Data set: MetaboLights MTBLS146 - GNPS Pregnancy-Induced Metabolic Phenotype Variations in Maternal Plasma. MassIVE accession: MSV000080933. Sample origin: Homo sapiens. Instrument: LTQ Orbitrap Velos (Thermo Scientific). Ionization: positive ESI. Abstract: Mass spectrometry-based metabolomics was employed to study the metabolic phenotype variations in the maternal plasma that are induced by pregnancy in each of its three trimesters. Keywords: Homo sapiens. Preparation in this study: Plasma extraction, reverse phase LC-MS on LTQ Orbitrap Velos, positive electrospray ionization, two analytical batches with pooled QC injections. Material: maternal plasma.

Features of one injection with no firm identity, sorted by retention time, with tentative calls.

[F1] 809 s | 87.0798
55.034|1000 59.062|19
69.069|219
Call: Tentative composition C5H11O+. Much of the strong signal is not assigned to this ion.

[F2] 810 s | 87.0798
55.054|1000[C4H7+ (CH4O lost)] 56.990|120
59.080|24 69.045|248
Call: C5H11O+; most likely C5H10O as [M+H]+. No structure assigned. This scan alone may not settle the call.
Possible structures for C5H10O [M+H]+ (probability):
  Isovaleraldehyde, CC(C)CC=O 0.28
  2-methylbutanal, CCC(C)C=O 0.08
  tert-butyl(methanidylidene)oxidanium, [CH-]=[O+]C(C)(C)C 0.06
  other 0.58

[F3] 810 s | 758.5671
422.404|24 443.374|27
471.536|11 477.423|12
478.393|415 479.383|104[C26H56O5P+]
480.398|24 494.401|19
495.357|13 496.395|1000
497.374|290[C29H54O4P+] 498.406|46[C29H57NO3P+]
502.365|781[C27H53NO5P+] 503.352|256[C27H52O6P+]
504.296|59 505.390|15
519.285|29 520.349|208
521.342|91 522.319|19
552.656|12 573.538|18
574.502|62 575.501|278
576.528|112 577.541|29
629.966|10 637.574|15
668.701|11 697.686|11
698.586|73 699.542|59
700.572|26 701.566|12
727.617|10
Call: Tentative composition C42H81NO8P+.

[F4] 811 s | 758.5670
422.361|28 443.279|25
478.389|440[C29H52NO4+] 479.375|143[C29H51O5+]
480.374|16 494.314|11
495.408|16 496.402|1000[C29H54NO5+]
497.369|315 498.343|61
502.357|728 503.336|298
504.348|63[C26H51NO6P+] 505.343|12
519.242|18 520.341|184[C26H51NO7P+]
521.343|86 522.384|24
573.762|16 574.578|42
575.536|252 576.540|132
577.546|25 635.695|12
698.614|50 699.566|44[C41H80O6P+ (CHNO2 lost)]
700.540|21 727.613|12
Call: Tentatively the lipid PC 34:2 (C42H80NO8P, [M+H]+). This scan alone may not settle the call.

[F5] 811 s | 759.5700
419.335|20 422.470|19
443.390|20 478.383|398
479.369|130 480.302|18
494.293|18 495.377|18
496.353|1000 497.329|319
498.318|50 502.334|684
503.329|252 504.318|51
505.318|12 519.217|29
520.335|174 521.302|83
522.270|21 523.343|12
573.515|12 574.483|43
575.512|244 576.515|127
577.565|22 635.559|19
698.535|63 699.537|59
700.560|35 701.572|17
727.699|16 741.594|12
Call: Tentative composition C42H81NO8P+. What was isolated is the M+1 isotope of that ion.

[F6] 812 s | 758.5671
419.289|13 422.438|22
443.411|26 478.408|400
479.446|105[C31H59O3+] 480.454|16
494.410|19 496.393|1000[C29H55NO3P+]
497.403|301 498.370|43[C28H53NO4P+]
502.378|805 503.373|260
504.415|73[C28H59NO4P+] 519.304|36
520.368|184 521.366|93
522.337|23 573.625|16
574.538|45 575.573|275
576.550|128 577.569|24
634.058|10 697.654|11
698.559|51 699.628|54
700.559|31 701.618|14
727.421|11 741.753|12
Call: Tentative composition C42H81NO8P+. This scan alone may not settle the call.

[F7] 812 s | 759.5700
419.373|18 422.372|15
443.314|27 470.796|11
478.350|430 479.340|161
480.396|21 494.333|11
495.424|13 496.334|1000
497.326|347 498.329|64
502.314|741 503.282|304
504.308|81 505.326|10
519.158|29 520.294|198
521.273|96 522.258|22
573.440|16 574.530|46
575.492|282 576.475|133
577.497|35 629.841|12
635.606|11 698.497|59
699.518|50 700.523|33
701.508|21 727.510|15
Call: Tentative composition C42H81NO8P+. What was isolated is the M+1 isotope of that ion.

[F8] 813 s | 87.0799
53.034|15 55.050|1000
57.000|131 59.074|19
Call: Tentative composition C5H11O+. This scan alone may not settle the call. Much of the strong signal is not assigned to this ion.

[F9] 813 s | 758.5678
419.359|15 422.319|23
443.384|20 478.361|430[C25H53NO5P+]
479.349|131[C25H52O6P+] 480.334|20
494.414|14 496.349|1000
497.328|297 498.364|52
502.352|787[C23H53NO8P+] 503.330|249
504.312|64[C25H47NO7P+] 519.229|29
520.314|180 521.309|77
522.335|24 573.535|14
574.527|52[C34H73NO3P+ (C8H8O5 lost)] 575.523|258
576.506|117[C33H71NO4P+ (C9H10O4 lost)] 577.488|22
629.813|13 633.731|13
697.413|16 698.519|62
699.535|55[C40H76O7P+ (C2H5NO lost)] 700.478|25
727.550|11
Call: Tentative composition C42H81NO8P+. This scan alone may not settle the call.

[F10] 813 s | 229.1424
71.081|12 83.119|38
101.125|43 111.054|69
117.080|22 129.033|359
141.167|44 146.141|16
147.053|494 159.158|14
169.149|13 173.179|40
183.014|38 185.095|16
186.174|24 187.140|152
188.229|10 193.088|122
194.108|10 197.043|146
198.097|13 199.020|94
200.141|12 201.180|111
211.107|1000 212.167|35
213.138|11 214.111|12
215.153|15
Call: Tentative composition C12H21O4+. This scan alone may not settle the call. Much of the strong signal is not assigned to this ion.

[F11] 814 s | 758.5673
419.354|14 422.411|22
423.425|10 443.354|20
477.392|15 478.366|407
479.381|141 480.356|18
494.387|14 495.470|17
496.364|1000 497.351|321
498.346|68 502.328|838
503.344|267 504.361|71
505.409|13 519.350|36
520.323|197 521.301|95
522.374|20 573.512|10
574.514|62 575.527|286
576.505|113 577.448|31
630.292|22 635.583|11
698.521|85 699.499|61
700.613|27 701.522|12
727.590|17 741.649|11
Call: Tentative composition C42H81NO8P+. This scan alone may not settle the call.

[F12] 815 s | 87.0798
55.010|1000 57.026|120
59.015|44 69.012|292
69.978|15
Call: Tentative composition C5H11O+. This scan alone may not settle the call. Much of the strong signal is not assigned to this ion.

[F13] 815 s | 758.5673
419.354|12 422.460|23
443.350|18 478.428|423[C30H56NO3+]
479.425|110[C27H60O4P+] 480.449|30
494.361|20 496.403|1000[C29H54NO5+]
497.386|283 498.361|42
502.400|754[C28H57NO4P+] 503.366|278
504.381|67[C27H55NO5P+] 519.315|27
520.422|201 521.352|68
522.419|28 573.696|11
574.574|59 575.581|243[C39H75O2+ (C3H6NO6P lost)]
576.572|99[C38H74NO2+ (C4H7O6P lost)] 577.537|24
630.482|12 635.653|18
697.589|14 698.603|62
699.645|51 700.599|28
701.584|14 727.660|13
Call: Probably PC 34:2, C42H80NO8P, as [M+H]+. This scan alone may not settle the call.

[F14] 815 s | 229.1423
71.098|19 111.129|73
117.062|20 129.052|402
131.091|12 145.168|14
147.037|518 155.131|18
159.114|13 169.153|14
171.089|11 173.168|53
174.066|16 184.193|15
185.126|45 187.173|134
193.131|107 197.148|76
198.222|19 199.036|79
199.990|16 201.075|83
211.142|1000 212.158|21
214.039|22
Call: Tentative composition C12H21O4+. This scan alone may not settle the call. Much of the strong signal is not assigned to this ion.

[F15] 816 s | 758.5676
419.411|20 422.456|22
443.395|20 461.681|10
478.406|400 479.394|118
480.426|18 494.422|17
495.497|12 496.397|1000[C29H54NO5+]
497.388|301 498.410|53[C29H57NO3P+]
502.371|746 503.358|239
504.391|72 519.319|22
520.360|186 521.299|87
522.395|23 552.593|12
573.467|16 574.562|50
575.567|261 576.567|97
577.579|28 629.840|11
633.832|11 697.500|12
698.610|73 699.593|42
700.581|29 701.587|18
Call: Tentative composition C42H81NO8P+. This scan alone may not settle the call.

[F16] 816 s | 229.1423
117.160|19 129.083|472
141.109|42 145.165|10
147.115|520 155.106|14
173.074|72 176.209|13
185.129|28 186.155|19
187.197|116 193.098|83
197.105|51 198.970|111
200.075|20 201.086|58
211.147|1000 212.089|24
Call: Tentative composition C12H21O4+. This scan alone may not settle the call. Much of the strong signal is not assigned to this ion.
